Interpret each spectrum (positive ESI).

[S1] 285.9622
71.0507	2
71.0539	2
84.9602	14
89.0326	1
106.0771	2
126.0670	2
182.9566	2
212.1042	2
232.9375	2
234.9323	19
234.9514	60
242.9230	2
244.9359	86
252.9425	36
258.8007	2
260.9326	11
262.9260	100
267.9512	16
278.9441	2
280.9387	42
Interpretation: Likely inorganic or metal-containing ion. Estimated probability 0.80. Elutes at 0.5 min.

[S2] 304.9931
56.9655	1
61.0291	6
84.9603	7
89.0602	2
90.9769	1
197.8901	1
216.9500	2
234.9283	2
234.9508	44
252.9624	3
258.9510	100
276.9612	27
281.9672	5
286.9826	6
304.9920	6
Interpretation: Likely inorganic or metal-containing ion. Estimated probability 0.80. Elutes at 0.9 min.

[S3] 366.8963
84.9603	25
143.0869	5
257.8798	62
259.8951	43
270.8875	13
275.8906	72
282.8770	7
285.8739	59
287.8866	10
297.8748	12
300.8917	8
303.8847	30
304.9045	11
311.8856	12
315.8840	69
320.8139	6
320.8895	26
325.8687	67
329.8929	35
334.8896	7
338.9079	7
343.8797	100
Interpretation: Likely inorganic or metal-containing ion. Estimated probability 0.80. Elutes at 1.6 min.

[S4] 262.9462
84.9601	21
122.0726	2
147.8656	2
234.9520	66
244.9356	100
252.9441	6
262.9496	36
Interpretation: Likely inorganic or metal-containing ion. Estimated probability 0.80. Elutes at 2.0 min.

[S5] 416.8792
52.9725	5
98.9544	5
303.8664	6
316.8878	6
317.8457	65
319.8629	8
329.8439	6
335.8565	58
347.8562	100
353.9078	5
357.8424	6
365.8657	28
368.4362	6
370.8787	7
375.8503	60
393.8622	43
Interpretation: Likely inorganic or metal-containing ion. Estimated probability 0.80. Elutes at 2.4 min.

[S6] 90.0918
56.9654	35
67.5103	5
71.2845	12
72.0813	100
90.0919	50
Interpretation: Tentatively Dimethylethanolamine, CN(C)CCO or a related isomer (C4H11NO, [M+H]+). Estimated probability 0.51. Elutes at 4.0 min.
Ranked candidates for C4H11NO [M+H]+: Dimethylethanolamine, CN(C)CCO, p=49%; not listed, p=51%
Fragment ions: m/z 72.0813 C4H10N+ (H2O lost); m/z 90.0919 C4H12NO+ precursor

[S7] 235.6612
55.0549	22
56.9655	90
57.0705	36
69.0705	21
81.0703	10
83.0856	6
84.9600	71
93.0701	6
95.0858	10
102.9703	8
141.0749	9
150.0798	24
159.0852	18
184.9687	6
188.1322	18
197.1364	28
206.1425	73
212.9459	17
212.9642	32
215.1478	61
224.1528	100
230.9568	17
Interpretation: Unknown. Elutes at 5.2 min.

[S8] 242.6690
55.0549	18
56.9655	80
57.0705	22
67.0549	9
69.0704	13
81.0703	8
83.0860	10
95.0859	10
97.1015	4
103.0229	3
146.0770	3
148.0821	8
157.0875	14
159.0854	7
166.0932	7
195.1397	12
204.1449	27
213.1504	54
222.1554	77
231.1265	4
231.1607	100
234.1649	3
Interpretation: Unassigned. Elutes at 5.4 min.

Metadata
MS platform: Q Exactive Plus
Sample metadata: method: C18 reverse phase, positive mode, Q Exactive Plus; material: backyard soil; setting: city: Limerick; extract: methanol/dichloromethane/ethyl acetate/acetonitrile 1:1:1:1; state: PA
Dataset: Universtiy of Oklahoma USA soils 2019
